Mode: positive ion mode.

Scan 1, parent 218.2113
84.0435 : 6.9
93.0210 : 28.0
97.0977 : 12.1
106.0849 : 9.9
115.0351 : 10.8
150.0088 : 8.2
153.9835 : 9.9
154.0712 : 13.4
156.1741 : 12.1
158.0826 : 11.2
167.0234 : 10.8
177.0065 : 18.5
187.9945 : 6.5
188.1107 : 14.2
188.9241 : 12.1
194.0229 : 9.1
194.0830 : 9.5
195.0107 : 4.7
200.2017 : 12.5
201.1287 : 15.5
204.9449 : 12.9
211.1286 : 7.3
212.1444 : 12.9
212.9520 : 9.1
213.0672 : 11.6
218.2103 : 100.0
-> Tentative composition C12H28NO2+. Observed at 677 s.

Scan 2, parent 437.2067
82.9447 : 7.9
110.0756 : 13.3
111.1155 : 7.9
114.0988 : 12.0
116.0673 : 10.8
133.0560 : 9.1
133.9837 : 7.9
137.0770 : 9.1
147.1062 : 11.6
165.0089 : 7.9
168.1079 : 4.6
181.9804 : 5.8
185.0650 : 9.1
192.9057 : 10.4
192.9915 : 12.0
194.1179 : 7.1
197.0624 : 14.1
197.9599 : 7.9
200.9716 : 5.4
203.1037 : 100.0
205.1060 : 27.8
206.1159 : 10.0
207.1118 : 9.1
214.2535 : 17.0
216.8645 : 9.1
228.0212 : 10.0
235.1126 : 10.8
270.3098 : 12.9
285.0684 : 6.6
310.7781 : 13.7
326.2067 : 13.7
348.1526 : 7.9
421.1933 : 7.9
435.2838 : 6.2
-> Tentative composition C20H29N4O7+. A better scan would help confirm this. Observed at 448 s.

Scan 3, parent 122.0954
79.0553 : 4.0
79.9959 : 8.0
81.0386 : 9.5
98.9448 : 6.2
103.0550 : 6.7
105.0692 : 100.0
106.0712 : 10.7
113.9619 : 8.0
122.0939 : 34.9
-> The ion is C8H12N+. Likely class: Benzene and substituted derivatives. A better scan would help confirm this. Observed at 421 s.
Peak formulas, by exact mass: 105.0692 = C8H9+ (loss of NH3)

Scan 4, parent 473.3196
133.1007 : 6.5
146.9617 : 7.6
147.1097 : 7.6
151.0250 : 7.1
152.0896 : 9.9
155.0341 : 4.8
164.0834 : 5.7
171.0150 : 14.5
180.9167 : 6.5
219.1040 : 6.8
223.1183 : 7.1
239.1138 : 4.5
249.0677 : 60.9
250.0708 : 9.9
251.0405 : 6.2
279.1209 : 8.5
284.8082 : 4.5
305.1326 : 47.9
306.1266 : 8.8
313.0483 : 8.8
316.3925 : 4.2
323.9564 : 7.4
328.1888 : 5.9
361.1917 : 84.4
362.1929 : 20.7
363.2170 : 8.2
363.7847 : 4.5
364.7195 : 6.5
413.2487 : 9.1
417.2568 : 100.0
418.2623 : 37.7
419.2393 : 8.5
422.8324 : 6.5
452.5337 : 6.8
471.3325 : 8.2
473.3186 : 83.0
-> Neutral losses: C4H8 to 417.2568. Fragments with one fitting formula: 133.1007 C10H13+. Observed at 456 s.

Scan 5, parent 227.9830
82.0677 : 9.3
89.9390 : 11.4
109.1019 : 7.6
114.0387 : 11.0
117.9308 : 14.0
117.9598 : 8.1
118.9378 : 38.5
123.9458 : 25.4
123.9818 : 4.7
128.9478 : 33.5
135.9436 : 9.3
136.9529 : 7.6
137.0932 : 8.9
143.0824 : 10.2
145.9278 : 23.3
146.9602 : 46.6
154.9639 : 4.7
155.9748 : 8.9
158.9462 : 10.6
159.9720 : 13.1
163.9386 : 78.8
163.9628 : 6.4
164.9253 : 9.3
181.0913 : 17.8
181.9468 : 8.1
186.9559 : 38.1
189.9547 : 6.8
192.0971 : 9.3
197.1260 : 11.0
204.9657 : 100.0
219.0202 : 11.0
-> Reads as inorganic or metal-containing ion. A better scan would help confirm this. Observed at 633 s.

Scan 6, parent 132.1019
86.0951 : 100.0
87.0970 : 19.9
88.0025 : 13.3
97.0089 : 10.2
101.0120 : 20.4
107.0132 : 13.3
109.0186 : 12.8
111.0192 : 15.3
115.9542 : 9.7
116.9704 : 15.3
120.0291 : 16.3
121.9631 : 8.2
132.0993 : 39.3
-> The ion is C6H14NO2+. A better scan would help confirm this. Observed at 522 s.

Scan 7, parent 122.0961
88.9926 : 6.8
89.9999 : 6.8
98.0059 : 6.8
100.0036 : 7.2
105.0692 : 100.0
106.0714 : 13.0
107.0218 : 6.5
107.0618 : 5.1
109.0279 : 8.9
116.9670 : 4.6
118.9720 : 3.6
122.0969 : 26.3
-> The ion is C8H12N+. Likely class: Benzene and substituted derivatives. A better scan would help confirm this. Observed at 474 s.
Peak formulas, by exact mass: 105.0692 = C8H9+ (loss of NH3); 122.0969 = C8H12N+ precursor

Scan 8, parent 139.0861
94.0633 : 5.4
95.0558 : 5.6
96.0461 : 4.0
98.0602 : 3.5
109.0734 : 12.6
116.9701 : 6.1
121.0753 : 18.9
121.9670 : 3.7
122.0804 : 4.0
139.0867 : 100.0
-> The ion is C7H11N2O+. A better scan would help confirm this. Observed at 541 s.

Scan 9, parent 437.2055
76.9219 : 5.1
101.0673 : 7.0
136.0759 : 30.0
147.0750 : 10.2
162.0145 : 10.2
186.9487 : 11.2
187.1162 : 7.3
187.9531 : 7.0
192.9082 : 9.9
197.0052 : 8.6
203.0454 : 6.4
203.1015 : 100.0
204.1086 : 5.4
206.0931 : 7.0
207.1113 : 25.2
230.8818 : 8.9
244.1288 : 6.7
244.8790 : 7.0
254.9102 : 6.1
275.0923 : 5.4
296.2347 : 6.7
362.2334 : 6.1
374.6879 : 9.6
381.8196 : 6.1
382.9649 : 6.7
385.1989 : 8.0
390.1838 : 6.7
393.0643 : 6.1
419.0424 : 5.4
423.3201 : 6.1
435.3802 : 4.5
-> Tentative composition C20H29N4O7+. A better scan would help confirm this. Observed at 380 s.
Chance of each structure for C20H28N4O7 [M+H]+: CC(N)C(=O)NC(Cc1ccc(O)cc1)C(=O)N1CCCC1C(=O)NC(CO)C(=O)O (in silico) 11%; not listed 89%
Peak formulas, by exact mass: 136.0759 = C8H10NO+; 147.0750 = C5H11N2O3+; 162.0145 = C3H4N3O5+; 187.1162 = C7H15N4O2+; 203.0454 = C10H7N2O3+; 203.1015 = C8H15N2O4+; 207.1113 = C11H15N2O2+; 244.1288 = C10H18N3O4+ (loss of C10H11NO3)

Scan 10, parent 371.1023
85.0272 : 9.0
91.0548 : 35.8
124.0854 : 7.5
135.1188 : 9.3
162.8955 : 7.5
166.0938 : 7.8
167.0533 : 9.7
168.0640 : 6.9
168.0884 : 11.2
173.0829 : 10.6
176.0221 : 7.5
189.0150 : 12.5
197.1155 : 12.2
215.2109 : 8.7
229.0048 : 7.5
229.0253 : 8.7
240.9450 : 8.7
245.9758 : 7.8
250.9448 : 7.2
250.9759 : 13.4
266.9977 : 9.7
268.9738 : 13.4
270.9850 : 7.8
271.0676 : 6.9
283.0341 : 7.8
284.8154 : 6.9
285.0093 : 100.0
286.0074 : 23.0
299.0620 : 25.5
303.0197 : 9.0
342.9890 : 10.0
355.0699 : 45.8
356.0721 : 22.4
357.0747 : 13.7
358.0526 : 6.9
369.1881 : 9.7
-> Reads as siloxane background ion. A better scan would help confirm this. Observed at 401 s.

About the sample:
Species: Escherichia coli
MS platform: maXis 4G
Preparation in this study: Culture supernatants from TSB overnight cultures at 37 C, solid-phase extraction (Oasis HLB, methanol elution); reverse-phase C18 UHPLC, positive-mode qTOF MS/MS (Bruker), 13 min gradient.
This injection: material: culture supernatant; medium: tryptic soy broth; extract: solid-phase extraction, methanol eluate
Title: AMG Bloom Attack
